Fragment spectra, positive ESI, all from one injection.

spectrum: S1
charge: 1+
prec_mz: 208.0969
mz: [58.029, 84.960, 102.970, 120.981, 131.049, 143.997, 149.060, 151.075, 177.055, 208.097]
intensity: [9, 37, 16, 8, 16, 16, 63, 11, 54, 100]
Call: Tentative composition C11H14NO3+. Confidence 0.81. It comes off at 2.0 min.
Peak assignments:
m/z 208.097 precursor
m/z 177.055 C10H9O3+ (loss of CH5N)
m/z 151.075 C9H11O2+ (loss of C2H3NO)
m/z 149.060 C9H9O2+ (loss of C2H5NO)
m/z 131.049 C9H7O+ (loss of C2H7NO2)
m/z 58.029 C2H4NO+

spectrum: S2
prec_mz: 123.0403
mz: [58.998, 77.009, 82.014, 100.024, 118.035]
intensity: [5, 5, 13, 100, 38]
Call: Reads as magnesium adduct ion (MgC4H7N2O+). Confidence 0.89. It comes off at 0.3 min.

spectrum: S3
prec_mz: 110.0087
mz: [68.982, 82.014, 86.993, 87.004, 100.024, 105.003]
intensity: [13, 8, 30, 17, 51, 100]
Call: Reads as magnesium adduct ion (MgC3H4NO2+). Confidence 0.96. It comes off at 0.2 min.

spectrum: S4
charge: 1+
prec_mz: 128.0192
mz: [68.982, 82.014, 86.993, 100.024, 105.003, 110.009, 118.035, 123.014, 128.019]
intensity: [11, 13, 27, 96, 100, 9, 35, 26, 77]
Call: Reads as magnesium adduct ion (MgC3H6NO3+). Confidence 0.73. It comes off at 0.2 min.

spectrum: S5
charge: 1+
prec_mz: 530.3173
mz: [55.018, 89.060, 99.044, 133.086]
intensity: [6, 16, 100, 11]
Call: Tentatively C=CC(=O)OCCOCCOCCOCCOCCOCCOCCOCCOCCOCCO (C23H44O12, [M+NH4]+). Confidence 0.64. It comes off at 3.5 min.
Candidates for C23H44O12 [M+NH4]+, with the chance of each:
C=CC(=O)OCCOCCOCCOCCOCCOCCOCCOCCOCCOCCO 64%
other 36%
Peak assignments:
m/z 133.086 C6H13O3+
m/z 99.044 C5H7O2+
m/z 89.060 C4H9O2+
m/z 55.018 C3H3O+

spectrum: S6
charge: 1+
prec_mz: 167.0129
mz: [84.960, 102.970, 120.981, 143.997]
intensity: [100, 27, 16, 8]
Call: Reads as inorganic or metal-containing ion. Confidence 0.80. It comes off at 3.1 min.

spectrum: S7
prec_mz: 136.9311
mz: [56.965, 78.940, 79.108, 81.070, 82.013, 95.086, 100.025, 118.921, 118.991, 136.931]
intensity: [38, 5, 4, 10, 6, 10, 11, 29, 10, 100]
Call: Losses from the precursor: H2O to 118.921, HPO3 to 56.965. It comes off at 0.3 min.

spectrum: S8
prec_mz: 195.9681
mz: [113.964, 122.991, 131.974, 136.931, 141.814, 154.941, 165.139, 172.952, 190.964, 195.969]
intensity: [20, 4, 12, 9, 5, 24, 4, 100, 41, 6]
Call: Reads as inorganic or metal-containing ion. Confidence 0.80. It comes off at 0.3 min.

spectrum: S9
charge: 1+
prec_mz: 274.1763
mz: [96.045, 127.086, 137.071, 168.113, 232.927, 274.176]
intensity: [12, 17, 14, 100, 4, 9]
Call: Likely formula C12H23N3O4 ([M+H]+, ion C12H24N3O4+). This scan alone may not settle the call. Confidence 0.70. It comes off at 0.4 min.
Peak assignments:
m/z 274.176 precursor
m/z 168.113 C8H14N3O+
m/z 137.071 C7H9N2O+
m/z 127.086 C6H11N2O+
m/z 96.045 C5H6NO+

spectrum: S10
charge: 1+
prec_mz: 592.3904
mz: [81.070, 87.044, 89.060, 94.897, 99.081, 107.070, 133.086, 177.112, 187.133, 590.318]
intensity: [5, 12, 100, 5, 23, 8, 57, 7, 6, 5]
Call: Likely formula C26H54O13 ([M+NH4]+, ion C26H58NO13+). Likely class: Organooxygen compounds. Confidence 0.79. It comes off at 3.4 min.
Candidates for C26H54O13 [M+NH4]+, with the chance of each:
CCOCCOCCOCCOCCOCCOCCOCCOCCOCCOCCOCCOCCO 16%
OCCOCCOCCOCCOCCOCCCCOCCOCCOCCOCCOCCOCCO 9%
other 75%
Peak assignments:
m/z 187.133 C10H19O3+
m/z 177.112 C8H17O4+
m/z 133.086 C6H13O3+
m/z 107.070 C4H11O3+
m/z 99.081 C6H11O+
m/z 89.060 C4H9O2+
m/z 87.044 C4H7O2+
m/z 81.070 C6H9+

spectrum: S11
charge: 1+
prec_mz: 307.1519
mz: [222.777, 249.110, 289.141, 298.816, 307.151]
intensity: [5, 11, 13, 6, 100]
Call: Likely formula C15H24O5 ([M+Na]+, ion C15H24NaO5+). Confidence 0.72. It comes off at 3.2 min.
Candidates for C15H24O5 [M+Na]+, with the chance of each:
CCC12OC3(O)C(C)C(OC(C(C)C=O)(O1)C3C)C2C 14%
other 86%
Peak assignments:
m/z 307.151 precursor
m/z 289.141 C15H22NaO4+ (loss of H2O)
m/z 249.110 C12H18NaO4+ (loss of C3H6O)

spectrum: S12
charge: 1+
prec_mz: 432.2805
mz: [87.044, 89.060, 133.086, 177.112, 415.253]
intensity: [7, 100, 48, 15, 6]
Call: [M+NH4]+ of C18H38O10, probably Nonaethylene glycol, OCCOCCOCCOCCOCCOCCOCCOCCOCCO. Confidence 0.87. It comes off at 2.6 min.
Candidates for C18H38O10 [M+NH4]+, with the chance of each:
Nonaethylene glycol, OCCOCCOCCOCCOCCOCCOCCOCCOCCO 87%
other 13%
Peak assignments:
m/z 415.253 C18H39O10+ (loss of NH3)
m/z 177.112 C8H17O4+ (piece *CCOCCOCCOCCO)
m/z 133.086 C6H13O3+ (piece *CCOCCOCCO)
m/z 89.060 C4H9O2+ (piece *CCOCCO)
m/z 87.044 C4H7O2+

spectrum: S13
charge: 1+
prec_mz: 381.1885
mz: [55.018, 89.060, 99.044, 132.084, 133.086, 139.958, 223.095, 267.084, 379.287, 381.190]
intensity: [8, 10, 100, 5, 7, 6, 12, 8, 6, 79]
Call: Tentative composition C18H30NaO7+. Confidence 0.74. It comes off at 3.2 min.
Candidates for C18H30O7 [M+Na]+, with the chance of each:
C=CC(=O)OCCOCCOCC(CC)(CC)OCCOC(=O)C=C 12%
[6-oxo-6-(2-prop-2-enoyloxyethoxy)hexyl] 6-methoxyhexanoate, C=CC(=O)OCCOC(=O)CCCCCOC(=O)CCCCCOC 4%
other 84%
Peak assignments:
m/z 381.190 precursor
m/z 267.084 C11H16NaO6+
m/z 223.095 C10H16NaO4+
m/z 133.086 C6H13O3+
m/z 99.044 C5H7O2+
m/z 89.060 C4H9O2+
m/z 55.018 C3H3O+

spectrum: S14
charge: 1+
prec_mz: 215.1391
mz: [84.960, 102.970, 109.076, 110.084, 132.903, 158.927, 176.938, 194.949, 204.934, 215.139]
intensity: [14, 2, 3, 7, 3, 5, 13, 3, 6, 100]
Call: Composition C10H19N2O3+; not identified further. This scan alone may not settle the call. It comes off at 0.3 min.

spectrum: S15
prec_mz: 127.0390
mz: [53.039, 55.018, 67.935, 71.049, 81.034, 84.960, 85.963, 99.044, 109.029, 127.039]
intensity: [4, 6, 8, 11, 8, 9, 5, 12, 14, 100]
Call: Composition C6H7O3+; not identified further. This scan alone may not settle the call. Confidence 0.98. It comes off at 0.6 min.
Peak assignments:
m/z 127.039 precursor
m/z 109.029 C6H5O2+ (loss of H2O)
m/z 99.044 C5H7O2+ (loss of CO)
m/z 81.034 C5H5O+ (loss of CH2O2)
m/z 71.049 C4H7O+ (loss of C2O2)
m/z 55.018 C3H3O+ (loss of C3H4O2)
m/z 53.039 C4H5+ (loss of C2H2O3)

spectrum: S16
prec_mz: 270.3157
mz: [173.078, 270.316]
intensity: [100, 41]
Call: Tentative composition C18H40N+. Much of the strong signal is not assigned to this ion. It comes off at 1.2 min.

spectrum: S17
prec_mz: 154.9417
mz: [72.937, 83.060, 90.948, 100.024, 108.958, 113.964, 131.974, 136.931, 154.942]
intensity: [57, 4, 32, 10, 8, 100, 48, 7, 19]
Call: Reads as inorganic or metal-containing ion. Confidence 0.80. It comes off at 0.3 min.

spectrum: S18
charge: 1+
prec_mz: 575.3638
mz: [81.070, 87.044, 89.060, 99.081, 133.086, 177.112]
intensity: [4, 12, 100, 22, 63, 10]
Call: Tentative composition C26H55O13+. Likely class: Organooxygen compounds. Confidence 0.81. It comes off at 3.4 min.
Peak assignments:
m/z 177.112 C8H17O4+
m/z 133.086 C6H13O3+
m/z 99.081 C6H11O+
m/z 89.060 C4H9O2+
m/z 87.044 C4H7O2+
m/z 81.070 C6H9+

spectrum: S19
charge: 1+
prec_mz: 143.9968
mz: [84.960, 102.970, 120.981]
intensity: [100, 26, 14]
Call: Reads as calcium adduct ion (CaC4H5N2Na+). Confidence 0.80. It comes off at 0.3 min.

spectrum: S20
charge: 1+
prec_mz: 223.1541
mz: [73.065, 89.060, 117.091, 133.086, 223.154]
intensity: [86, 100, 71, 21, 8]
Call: [M+H]+ of C10H22O5, probably 3,6,9,12-Tetraoxatetradecan-1-ol, CCOCCOCCOCCOCCO. Likely class: Organooxygen compounds. Confidence 0.80. It comes off at 2.3 min.
Candidates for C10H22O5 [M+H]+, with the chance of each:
3,6,9,12-Tetraoxatetradecan-1-ol, CCOCCOCCOCCOCCO 80%
other 20%
Peak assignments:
m/z 223.154 precursor
m/z 133.086 C6H13O3+ (loss of C4H10O2)
m/z 117.091 C6H13O2+ (piece *CCOCCOCC)
m/z 89.060 C4H9O2+
m/z 73.065 C4H9O+ (piece *CCOCC)

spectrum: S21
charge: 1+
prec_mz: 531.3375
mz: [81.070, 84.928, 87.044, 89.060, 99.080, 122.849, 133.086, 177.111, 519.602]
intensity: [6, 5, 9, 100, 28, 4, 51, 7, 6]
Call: Likely formula C24H50O12 ([M+H]+, ion C24H51O12+). Confidence 0.84. It comes off at 3.3 min.
Peak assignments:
m/z 177.111 C8H17O4+
m/z 133.086 C6H13O3+
m/z 99.080 C6H11O+
m/z 89.060 C4H9O2+
m/z 87.044 C4H7O2+
m/z 81.070 C6H9+

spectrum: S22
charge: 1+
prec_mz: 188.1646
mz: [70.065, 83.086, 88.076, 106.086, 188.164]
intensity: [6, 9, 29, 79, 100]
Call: Tentatively Cyclohexyldiethanolamine, OCCN(CCO)C1CCCCC1 (C10H21NO2, [M+H]+). Confidence 0.66. It comes off at 0.5 min.
Candidates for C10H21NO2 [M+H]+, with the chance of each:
Cyclohexyldiethanolamine, OCCN(CCO)C1CCCCC1 66%
other 34%
Peak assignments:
m/z 188.164 precursor
m/z 106.086 C4H12NO2+ (loss of C6H10)
m/z 88.076 C4H10NO+
m/z 83.086 C6H11+
m/z 70.065 C4H8N+

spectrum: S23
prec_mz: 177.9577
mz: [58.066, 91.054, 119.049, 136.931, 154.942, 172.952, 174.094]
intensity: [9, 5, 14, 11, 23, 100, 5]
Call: Reads as inorganic or metal-containing ion. This scan alone may not settle the call. Confidence 0.78. It comes off at 0.3 min.

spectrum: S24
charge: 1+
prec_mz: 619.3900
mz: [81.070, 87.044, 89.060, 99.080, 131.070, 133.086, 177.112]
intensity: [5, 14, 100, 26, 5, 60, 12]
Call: Tentative composition C28H59O14+. Confidence 0.65. It comes off at 3.5 min.
Peak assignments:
m/z 177.112 C8H17O4+
m/z 133.086 C6H13O3+
m/z 131.070 C6H11O3+
m/z 99.080 C6H11O+
m/z 89.060 C4H9O2+
m/z 87.044 C4H7O2+
m/z 81.070 C6H9+

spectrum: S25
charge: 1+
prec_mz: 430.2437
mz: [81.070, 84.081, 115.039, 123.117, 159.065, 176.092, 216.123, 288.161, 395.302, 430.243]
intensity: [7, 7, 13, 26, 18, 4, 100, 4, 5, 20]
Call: [M+H]+ of C21H35NO8, probably COC(=O)CCC(=O)OCCN1C(C)(C)CC(OC(=O)CCC(=O)OC)CC1(C)C. Confidence 0.77. It comes off at 3.2 min.
Candidates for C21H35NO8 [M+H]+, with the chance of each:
COC(=O)CCC(=O)OCCN1C(C)(C)CC(OC(=O)CCC(=O)OC)CC1(C)C 77%
other 23%
Peak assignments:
m/z 430.243 precursor
m/z 216.123 C10H18NO4+
m/z 176.092 C7H14NO4+
m/z 159.065 C7H11O4+ (piece *CCOC(=O)CCC(=O)OC)
m/z 123.117 C9H15+
m/z 115.039 C5H7O3+ (piece *C(=O)CCC(=O)OC)
m/z 84.081 C5H10N+ tetrahydropyridinium (piperidine type)
m/z 81.070 C6H9+

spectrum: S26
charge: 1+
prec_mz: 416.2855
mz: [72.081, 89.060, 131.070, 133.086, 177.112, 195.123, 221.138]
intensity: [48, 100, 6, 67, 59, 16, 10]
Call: Tentative composition C18H42NO9+. Confidence 0.84. It comes off at 2.6 min.
Peak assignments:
m/z 221.138 C10H21O5+
m/z 195.123 C8H19O5+
m/z 177.112 C8H17O4+
m/z 133.086 C6H13O3+
m/z 131.070 C6H11O3+
m/z 89.060 C4H9O2+

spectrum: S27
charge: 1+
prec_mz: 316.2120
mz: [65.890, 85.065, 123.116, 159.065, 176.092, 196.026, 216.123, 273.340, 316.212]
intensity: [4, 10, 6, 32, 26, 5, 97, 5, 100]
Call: Tentatively COC(=O)CCC(=O)OCCN1C(C)(C)CC(O)CC1(C)C (C16H29NO5, [M+H]+). Confidence 0.64. It comes off at 1.4 min.
Candidates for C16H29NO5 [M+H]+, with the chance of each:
COC(=O)CCC(=O)OCCN1C(C)(C)CC(O)CC1(C)C 64%
C=C(CC(=O)OC)OOCCN1C(C)(C)CC(O)CC1(C)C 6%
COC(=O)CCC(=O)OCCN1C(C)(C)CCC(O)C1(C)C 3%
other 27%
Peak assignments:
m/z 316.212 precursor
m/z 216.123 C10H18NO4+
m/z 176.092 C7H14NO4+
m/z 159.065 C7H11O4+
m/z 123.116 C9H15+
m/z 85.065 C5H9O+

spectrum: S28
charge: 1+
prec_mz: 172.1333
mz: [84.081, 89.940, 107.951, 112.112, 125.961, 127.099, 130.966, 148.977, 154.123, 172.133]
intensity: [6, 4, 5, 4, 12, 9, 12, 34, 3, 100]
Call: Composition C9H18NO2+; not identified further. It comes off at 0.5 min.

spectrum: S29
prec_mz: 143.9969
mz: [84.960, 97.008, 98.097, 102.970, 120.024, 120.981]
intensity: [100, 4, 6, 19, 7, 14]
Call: Reads as calcium adduct ion (CaC4H5N2Na+). Confidence 0.80. It comes off at 2.9 min.

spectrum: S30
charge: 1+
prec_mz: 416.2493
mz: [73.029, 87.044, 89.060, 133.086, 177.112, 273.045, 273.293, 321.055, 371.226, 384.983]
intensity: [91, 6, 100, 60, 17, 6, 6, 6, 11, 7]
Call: Likely formula C17H34O10 ([M+NH4]+, ion C17H38NO10+). Likely class: Carboxylic acids and derivatives. Confidence 0.89. It comes off at 2.8 min.
Candidates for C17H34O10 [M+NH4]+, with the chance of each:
O=COCCOCCOCCOCCOCCOCCOCCOCCO (in silico) 21%
other 79%
Peak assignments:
m/z 371.226 C16H35O9+ (loss of CH3NO)
m/z 177.112 C8H17O4+
m/z 133.086 C6H13O3+
m/z 89.060 C4H9O2+
m/z 87.044 C4H7O2+
m/z 73.029 C3H5O2+

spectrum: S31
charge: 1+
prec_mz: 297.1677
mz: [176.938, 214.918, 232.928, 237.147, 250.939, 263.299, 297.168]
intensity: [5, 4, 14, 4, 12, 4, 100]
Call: Reads as inorganic or metal-containing ion. Confidence 0.80. It comes off at 2.7 min.

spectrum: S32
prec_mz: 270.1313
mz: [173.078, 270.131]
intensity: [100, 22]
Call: Tentative composition C11H21NNaO5+. Confidence 0.71. It comes off at 1.1 min.
Peak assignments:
m/z 270.131 precursor
m/z 173.078 C6H14NaO4+ (loss of C5H7NO)

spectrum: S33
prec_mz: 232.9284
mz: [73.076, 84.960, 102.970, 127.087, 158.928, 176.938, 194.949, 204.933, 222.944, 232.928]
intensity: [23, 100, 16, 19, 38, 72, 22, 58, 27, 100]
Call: Reads as inorganic or metal-containing ion. Confidence 0.80. It comes off at 0.3 min.

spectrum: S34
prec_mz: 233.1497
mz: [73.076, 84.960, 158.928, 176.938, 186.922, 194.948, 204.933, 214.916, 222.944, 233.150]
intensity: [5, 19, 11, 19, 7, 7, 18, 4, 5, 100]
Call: Composition C10H21N2O4+; not identified further. This scan alone may not settle the call. It comes off at 0.3 min.

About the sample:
Source given for the study: environmental samples
Acquired on: Q Exactive
Preparation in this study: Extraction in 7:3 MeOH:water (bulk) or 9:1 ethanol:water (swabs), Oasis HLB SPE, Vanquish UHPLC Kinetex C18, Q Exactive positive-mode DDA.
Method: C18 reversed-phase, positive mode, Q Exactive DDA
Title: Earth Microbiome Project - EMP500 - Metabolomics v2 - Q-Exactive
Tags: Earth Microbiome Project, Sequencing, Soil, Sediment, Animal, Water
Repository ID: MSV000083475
